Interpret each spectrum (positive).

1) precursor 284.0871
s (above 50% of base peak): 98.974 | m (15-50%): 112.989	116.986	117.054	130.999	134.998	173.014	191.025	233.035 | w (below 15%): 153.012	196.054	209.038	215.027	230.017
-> Probably not a sample metabolite as such: calcium adduct ion, CaC17H17Na+. Estimated probability 0.61. Eluted at 0.9 min.

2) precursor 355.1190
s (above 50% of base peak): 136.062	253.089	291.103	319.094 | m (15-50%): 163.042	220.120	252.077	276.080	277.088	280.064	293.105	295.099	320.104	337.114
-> Composition C20H19O6+; not identified further. This scan alone may not settle the call. Much of the strong signal is not assigned to this ion. Eluted at 1.3 min.

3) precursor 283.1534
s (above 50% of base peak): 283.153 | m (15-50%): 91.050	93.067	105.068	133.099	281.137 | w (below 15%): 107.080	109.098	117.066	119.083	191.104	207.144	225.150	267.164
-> No annotation. Eluted at 1.6 min.

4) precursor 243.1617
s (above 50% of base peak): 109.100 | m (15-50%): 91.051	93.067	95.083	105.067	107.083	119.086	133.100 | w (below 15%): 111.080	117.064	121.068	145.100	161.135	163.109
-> Ion formula probably C13H23O4+. Estimated probability 0.54. Eluted at 1.6 min.
Peak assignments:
- 145.100: C11H13+ (loss of C2H10O4)
- 133.100: C10H13+ (loss of C3H10O4)
- 119.086: C9H11+ (loss of C4H12O4)
- 111.080: C7H11O+ (loss of C6H12O3)
- 109.100: C8H13+ (loss of C5H10O4)

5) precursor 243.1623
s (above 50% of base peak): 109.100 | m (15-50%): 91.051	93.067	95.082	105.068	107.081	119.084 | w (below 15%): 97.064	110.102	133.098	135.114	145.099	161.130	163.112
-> Ion formula probably C13H23O4+. Estimated probability 0.54. Eluted at 1.6 min.
Peak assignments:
- 163.112: C11H15O+ (loss of C2H8O3)
- 145.099: C11H13+ (loss of C2H10O4)
- 119.084: C9H11+ (loss of C4H12O4)
- 109.100: C8H13+ (loss of C5H10O4)
- 105.068: C8H9+ (loss of C5H14O4)
- 97.064: C6H9O+ (loss of C7H14O3)

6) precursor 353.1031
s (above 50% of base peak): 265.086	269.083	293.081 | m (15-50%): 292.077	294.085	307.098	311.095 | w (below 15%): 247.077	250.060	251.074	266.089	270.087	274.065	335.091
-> [M+H]+ of C20H16O6; a weak lead is COc1cccc2c1C(=O)c1c(O)cc3c(c1C2=O)C(=O)CC(C)(O)C3 or something close to it. Estimated probability 0.56. Eluted at 1.9 min.
Structure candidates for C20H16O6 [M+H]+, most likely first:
- COc1cccc2c1C(=O)c1c(O)cc3c(c1C2=O)C(=O)CC(C)(O)C3 (0.10)
- not listed (0.90)
Peak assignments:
- 335.091: C20H15O5+ (loss of H2O)
- 311.095: C18H15O5+ (loss of C2H2O)
- 307.098: C19H15O4+ (loss of CH2O2)
- 293.081: C18H13O4+ (loss of C2H4O2)
- 269.083: C16H13O4+ (loss of C4H4O2)
- 265.086: C17H13O3+ (loss of C3H4O3)
- 247.077: C17H11O2+ (loss of C3H6O4)

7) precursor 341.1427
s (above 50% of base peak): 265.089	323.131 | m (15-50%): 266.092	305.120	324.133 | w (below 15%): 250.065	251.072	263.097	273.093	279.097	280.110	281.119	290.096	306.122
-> Likely formula C20H20O5 ([M+H]+, ion C20H21O5+). Estimated probability 0.87. Eluted at 1.9 min.
Structure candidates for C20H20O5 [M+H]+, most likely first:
- Hydranthomycin, COc1cccc2c1C(O)c1ccc3c(c1C2O)C(=O)CC(C)(O)C3 (0.27)
- Rubiginone L, COc1cccc2c1C(=O)c1ccc3c(c1C2O)C(O)CC(C)C3O (0.04)
- COc1cccc2c1Cc1c(O)cc3c(c1C2=O)C(O)CC(C)(O)C3 (0.04)
- not listed (0.65)
Peak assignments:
- 323.131: C20H19O4+ (loss of H2O)
- 305.120: C20H17O3+ (loss of 2 H2O)
- 281.119: C18H17O3+ (loss of C2H4O2)
- 273.093: C19H13O2+ (loss of CH8O3)
- 265.089: C17H13O3+ (loss of C3H8O2)
- 251.072: C16H11O3+ (loss of C4H10O2)

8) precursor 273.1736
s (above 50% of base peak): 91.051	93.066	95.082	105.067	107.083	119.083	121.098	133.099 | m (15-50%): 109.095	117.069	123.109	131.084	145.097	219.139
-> Mass differences fit 3 H2O to 219.139. Eluted at 2.0 min.

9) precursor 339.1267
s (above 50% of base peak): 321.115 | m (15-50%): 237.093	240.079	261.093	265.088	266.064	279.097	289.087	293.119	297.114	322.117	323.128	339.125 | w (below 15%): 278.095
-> Likely formula C20H18O5 ([M+H]+, ion C20H19O5+). Estimated probability 0.80. Eluted at 2.0 min.
Structure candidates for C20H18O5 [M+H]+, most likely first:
- COc1cccc2c1C1Oc3ccc4c(c3C2O1)C(=O)CC(C)(O)C4 (0.04)
- 12-deoxo-12-hydroxy-8-O-methyltetrangomycin, COc1cccc2c1C(=O)c1ccc3c(c1C2O)C(=O)CC(C)(O)C3 (0.03)
- Donghaecyclinone A, COc1cccc2c1C1Oc3ccc4c(c3C2O1)C(=O)CC(C)C4O (0.03)
- not listed (0.90)
Peak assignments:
- 339.125: C20H19O5+ (precursor)
- 321.115: C20H17O4+ (loss of H2O)
- 297.114: C18H17O4+ (loss of C2H2O)
- 293.119: C19H17O3+ (loss of CH2O2)
- 289.087: C19H13O3+ (loss of CH6O2)
- 265.088: C17H13O3+ (loss of C3H6O2)
- 261.093: C18H13O2+ (loss of C2H6O3)
- 237.093: C16H13O2+ (loss of C4H6O3)

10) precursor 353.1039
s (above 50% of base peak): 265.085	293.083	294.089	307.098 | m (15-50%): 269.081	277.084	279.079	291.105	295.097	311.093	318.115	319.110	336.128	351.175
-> [M+H]+ of C20H16O6; a weak lead is COc1cccc2c1C(=O)c1c(O)cc3c(c1C2=O)C(=O)CC(C)(O)C3 or something close to it. Estimated probability 0.52. Eluted at 2.0 min.
Peak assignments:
- 311.093: C18H15O5+ (loss of C2H2O)
- 307.098: C19H15O4+ (loss of CH2O2)
- 295.097: C18H15O4+ (loss of C2H2O2)
- 293.083: C18H13O4+ (loss of C2H4O2)
- 291.105: C19H15O3+ (loss of CH2O3)
- 277.084: C18H13O3+ (loss of C2H4O3)
- 269.081: C16H13O4+ (loss of C4H4O2)
- 265.085: C17H13O3+ (loss of C3H4O3)

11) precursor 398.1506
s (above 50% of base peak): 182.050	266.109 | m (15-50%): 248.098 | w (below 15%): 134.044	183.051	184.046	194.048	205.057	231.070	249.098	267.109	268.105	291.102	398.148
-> Tentatively 2-Methylthioribosyl-trans-zeatin, CSc1nc(NCC=C(C)CO)c2ncn(C3OC(CO)C(O)C3O)c2n1 (C16H23N5O5S, [M+H]+). Estimated probability 0.69. Eluted at 2.1 min.
Structure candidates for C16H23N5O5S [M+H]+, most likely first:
- 2-Methylthioribosyl-trans-zeatin, CSc1nc(NCC=C(C)CO)c2ncn(C3OC(CO)C(O)C3O)c2n1 (0.69)
- not listed (0.31)
Peak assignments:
- 398.148: C16H24N5O5S+ (precursor)
- 266.109: C11H16N5OS+ (loss of C5H8O4)

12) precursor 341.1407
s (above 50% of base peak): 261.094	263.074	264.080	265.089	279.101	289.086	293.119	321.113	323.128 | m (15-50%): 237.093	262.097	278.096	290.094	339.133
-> Ion formula probably C20H21O5+. Estimated probability 0.83. Eluted at 2.1 min.
Structure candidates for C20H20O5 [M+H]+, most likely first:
- xestosaprol A, CC12CCC(O)C3COC(=C31)C(=O)c1cc3c(cc12)C(O)CCC3=O (0.06)
- CC12CCC(O)C3COC(=C31)C(=O)c1cc3c(cc12)C(=O)CCC3O (0.04)
- not listed (0.90)
Peak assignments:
- 323.128: C20H19O4+ (loss of H2O)
- 293.119: C19H17O3+ (loss of CH4O2)
- 289.086: C19H13O3+ (loss of CH8O2)
- 279.101: C18H15O3+ (loss of C2H6O2)
- 237.093: C16H13O2+ (loss of C4H8O3)

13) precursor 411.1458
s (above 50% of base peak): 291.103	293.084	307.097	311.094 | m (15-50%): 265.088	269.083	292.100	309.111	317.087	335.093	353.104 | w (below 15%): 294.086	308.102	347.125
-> Likely formula C23H22O7 ([M+H]+, ion C23H23O7+). Estimated probability 0.85. Eluted at 2.2 min.
Peak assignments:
- 353.104: C20H17O6+ (loss of C3H6O)
- 347.125: C22H19O4+ (loss of CH2O2 + H2O)
- 335.093: C20H15O5+ (loss of C3H8O2)
- 311.094: C18H15O5+ (loss of C5H8O2)
- 309.111: C19H17O4+ (loss of C4H6O3)
- 307.097: C19H15O4+ (loss of C4H8O3)
- 293.084: C18H13O4+ (loss of C5H10O3)
- 291.103: C19H15O3+ (loss of C4H8O4)
- 269.083: C16H13O4+ (loss of C7H10O3)
- 265.088: C17H13O3+ (loss of C6H10O4)

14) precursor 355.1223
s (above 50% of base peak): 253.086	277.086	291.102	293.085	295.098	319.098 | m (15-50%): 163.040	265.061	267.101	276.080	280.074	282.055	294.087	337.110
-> Likely formula C20H18O6 ([M+H]+, ion C20H19O6+). Estimated probability 0.81. Eluted at 2.2 min.
Peak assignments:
- 337.110: C20H17O5+ (loss of H2O)
- 319.098: C20H15O4+ (loss of 2 H2O)
- 295.098: C18H15O4+ (loss of C2H4O2)
- 291.102: C19H15O3+ (loss of CH2O2 + H2O)
- 277.086: C18H13O3+ (loss of C2H6O3)
- 267.101: C17H15O3+ (loss of C3H4O3)
- 253.086: C16H13O3+ (loss of C4H6O3)
- 163.040: C9H7O3+ (loss of C11H12O3)

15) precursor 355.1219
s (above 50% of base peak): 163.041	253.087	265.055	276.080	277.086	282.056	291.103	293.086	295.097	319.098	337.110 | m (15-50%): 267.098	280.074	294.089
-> Likely formula C20H18O6 ([M+H]+, ion C20H19O6+). Estimated probability 0.81. Eluted at 2.2 min.
Peak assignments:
- 337.110: C20H17O5+ (loss of H2O)
- 319.098: C20H15O4+ (loss of 2 H2O)
- 295.097: C18H15O4+ (loss of C2H4O2)
- 291.103: C19H15O3+ (loss of CH2O2 + H2O)
- 277.086: C18H13O3+ (loss of C2H6O3)
- 267.098: C17H15O3+ (loss of C3H4O3)
- 253.087: C16H13O3+ (loss of C4H6O3)

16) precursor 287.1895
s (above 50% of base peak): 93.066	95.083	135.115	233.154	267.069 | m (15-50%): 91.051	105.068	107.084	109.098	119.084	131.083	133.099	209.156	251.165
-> Mass differences fit 2 H2O to 251.165, 3 H2O to 233.154. Eluted at 2.3 min.

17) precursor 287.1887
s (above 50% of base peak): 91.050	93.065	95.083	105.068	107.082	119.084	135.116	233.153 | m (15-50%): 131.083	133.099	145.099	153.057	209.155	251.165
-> Mass differences fit 2 H2O to 251.165, 3 H2O to 233.153. Eluted at 2.4 min.

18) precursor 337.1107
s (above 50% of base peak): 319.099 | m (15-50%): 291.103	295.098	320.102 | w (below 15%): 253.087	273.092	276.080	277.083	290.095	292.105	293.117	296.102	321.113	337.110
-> Ion formula probably C20H17O5+. Class: Angucyclines. Estimated probability 0.83. Eluted at 2.5 min.
Peak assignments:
- 337.110: C20H17O5+ (precursor)
- 319.099: C20H15O4+ (loss of H2O)
- 295.098: C18H15O4+ (loss of C2H2O)
- 293.117: C19H17O3+ (loss of CO2)
- 291.103: C19H15O3+ (loss of CH2O2)
- 277.083: C18H13O3+ (loss of C2H4O2)
- 273.092: C19H13O2+ (loss of CH2O2 + H2O)
- 253.087: C16H13O3+ (loss of C4H4O2)

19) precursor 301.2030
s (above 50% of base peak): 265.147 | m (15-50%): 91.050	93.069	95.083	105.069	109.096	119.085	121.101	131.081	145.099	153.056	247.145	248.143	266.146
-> No confident match or formula. Eluted at 2.6 min.

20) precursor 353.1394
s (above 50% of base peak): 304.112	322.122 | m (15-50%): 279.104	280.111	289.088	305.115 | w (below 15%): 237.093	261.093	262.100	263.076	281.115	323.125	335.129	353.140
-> Ion formula probably C21H21O5+. Estimated probability 0.72. Eluted at 2.6 min.
Peak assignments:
- 353.140: C21H21O5+ (precursor)
- 335.129: C21H19O4+ (loss of H2O)
- 289.088: C19H13O3+ (loss of C2H8O2)
- 279.104: C18H15O3+ (loss of C3H6O2)
- 261.093: C18H13O2+ (loss of C3H8O3)
- 237.093: C16H13O2+ (loss of C5H8O3)

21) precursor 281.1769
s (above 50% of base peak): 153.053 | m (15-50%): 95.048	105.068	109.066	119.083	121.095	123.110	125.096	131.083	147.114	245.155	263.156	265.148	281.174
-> Likely formula C16H24O4 ([M+H]+, ion C16H25O4+). This scan alone may not settle the call. Estimated probability 0.70. Eluted at 2.6 min.
Peak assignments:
- 281.174: C16H25O4+ (precursor)
- 245.155: C16H21O2+ (loss of 2 H2O)
- 153.053: C8H9O3+ (loss of C8H16O)
- 125.096: C8H13O+ (loss of C8H12O3)
- 109.066: C7H9O+ (loss of C9H16O3)
- 105.068: C8H9+ (loss of C8H16O4)
- 95.048: C6H7O+ (loss of C10H18O3)

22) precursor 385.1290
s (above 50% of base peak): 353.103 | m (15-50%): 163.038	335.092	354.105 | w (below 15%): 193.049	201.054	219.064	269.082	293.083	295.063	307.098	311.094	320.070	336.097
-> Likely formula C21H20O7 ([M+H]+, ion C21H21O7+). Estimated probability 0.84. Eluted at 2.9 min.
Peak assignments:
- 353.103: C20H17O6+ (loss of CH4O)
- 335.092: C20H15O5+ (loss of CH6O2)
- 311.094: C18H15O5+ (loss of C3H6O2)
- 307.098: C19H15O4+ (loss of C2H6O3)
- 295.063: C17H11O5+ (loss of C4H10O2)
- 293.083: C18H13O4+ (loss of C3H8O3)
- 269.082: C16H13O4+ (loss of C5H8O3)
- 219.064: C12H11O4+ (loss of C9H10O3)
- 201.054: C12H9O3+ (loss of C9H12O4)
- 193.049: C10H9O4+ (loss of C11H12O3)
- 163.038: C9H7O3+

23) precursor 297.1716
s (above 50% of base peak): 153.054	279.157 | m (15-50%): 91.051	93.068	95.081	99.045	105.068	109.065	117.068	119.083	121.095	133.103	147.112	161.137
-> Likely formula C16H24O5 ([M+H]+, ion C16H25O5+). Estimated probability 0.80. Eluted at 2.9 min.
Structure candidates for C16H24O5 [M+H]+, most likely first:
- CCC1C(=O)OC2OC3(C)CCC4C(C)CCC1C24OO3 (0.31)
- CC1CCC2C(C)(C)C(=O)OC3OC4(C)CCC1C32OO4 (0.07)
- CCCC12CCC3C(C)CCC4CC(=O)OC(O1)C43OO2 (0.06)
- not listed (0.56)
Peak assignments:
- 279.157: C16H23O4+ (loss of H2O)
- 153.054: C8H9O3+ (loss of C8H16O2)
- 133.103: C10H13+ (loss of C6H12O5)
- 109.065: C7H9O+ (loss of C9H16O4)
- 99.045: C5H7O2+ (loss of C11H18O3)

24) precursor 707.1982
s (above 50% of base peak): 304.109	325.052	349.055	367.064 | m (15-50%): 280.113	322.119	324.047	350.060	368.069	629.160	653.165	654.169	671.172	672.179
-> Tentatively Thioangucycline C, COc1cccc2c1C(=O)c1c(Sc3cc4c(c5c3C(O)c3c(OC)cccc3C5O)C(=O)CC(C)(O)C4)cc3c(c1C2=O)C(=O)CC(C)(O)C3 (C40H34O10S, [M+H]+). Estimated probability 0.57. Eluted at 2.9 min.
Structure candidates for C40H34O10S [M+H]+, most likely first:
- Thioangucycline C, COc1cccc2c1C(=O)c1c(Sc3cc4c(c5c3C(O)c3c(OC)cccc3C5O)C(=O)CC(C)(O)C4)cc3c(c1C2=O)C(=O)CC(C)(O)C3 (0.57)
- not listed (0.43)
Peak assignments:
- 671.172: C40H31O8S+ (loss of 2 H2O)
- 653.165: C40H29O7S+ (loss of 3 H2O)
- 629.160: C38H29O7S+ (loss of C2H6O3)

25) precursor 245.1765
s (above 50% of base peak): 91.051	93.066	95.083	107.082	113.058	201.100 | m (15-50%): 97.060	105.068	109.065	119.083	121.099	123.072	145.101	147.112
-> Composition C13H25O4+; not identified further. Another ion of the same compound would help confirm this. Much of the strong signal is not assigned to this ion. Eluted at 3.0 min.

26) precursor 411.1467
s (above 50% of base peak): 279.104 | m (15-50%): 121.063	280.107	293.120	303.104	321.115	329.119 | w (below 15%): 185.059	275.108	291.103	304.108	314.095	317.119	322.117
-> Mass differences fit C5H8O4 to 279.104. Ranked ion formulas (unconfirmed): C23H23O7+, score 0.66. If right, neutral C23H22O7, [M+H]+. Under C23H23O7+: fragments: 329.119 C22H17O3+, 321.115 C20H17O4+, 317.119 C21H17O3+, 303.104 C20H15O3+, 293.120 C19H17O3+, 291.103 C19H15O3+, 279.104 C18H15O3+, 275.108 C19H15O2+, 185.059 C12H9O2+, 121.063 C8H9O+. Eluted at 3.2 min.

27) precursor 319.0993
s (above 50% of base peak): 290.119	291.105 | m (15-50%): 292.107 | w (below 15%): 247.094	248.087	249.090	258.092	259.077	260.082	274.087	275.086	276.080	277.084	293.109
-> Ion formula probably C20H15O4+. Another ion of the same compound would help confirm this. Eluted at 3.3 min.

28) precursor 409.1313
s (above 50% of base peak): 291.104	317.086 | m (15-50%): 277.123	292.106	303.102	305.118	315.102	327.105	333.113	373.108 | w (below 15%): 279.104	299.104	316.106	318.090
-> Likely formula C23H20O7 ([M+H]+, ion C23H21O7+). Estimated probability 0.78. Eluted at 3.4 min.
Peak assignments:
- 373.108: C23H17O5+ (loss of 2 H2O)
- 333.113: C21H17O4+ (loss of C2H4O3)
- 315.102: C21H15O3+ (loss of C2H6O4)
- 305.118: C20H17O3+ (loss of C3H4O4)
- 303.102: C20H15O3+ (loss of C3H6O4)
- 299.104: C21H15O2+ (loss of C2H6O5)
- 291.104: C19H15O3+ (loss of C4H6O4)
- 279.104: C18H15O3+ (loss of C5H6O4)
- 277.123: C19H17O2+ (loss of C4H4O5)

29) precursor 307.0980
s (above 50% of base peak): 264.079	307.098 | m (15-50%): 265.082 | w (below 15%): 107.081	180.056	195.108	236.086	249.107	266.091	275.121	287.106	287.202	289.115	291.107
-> Ion formula probably C19H15O4+. May be an in-source fragment. Estimated probability 0.79. Eluted at 3.5 min.

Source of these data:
Organism or sample type: Streptomyces sp. QL37
MS platform: microTOF LC
Preparation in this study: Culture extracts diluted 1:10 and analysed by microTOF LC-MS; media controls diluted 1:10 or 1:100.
Sample: medium: minimal medium (MM); genotype: empty vector pSET152
Study: Streptomyces species QL37 standards
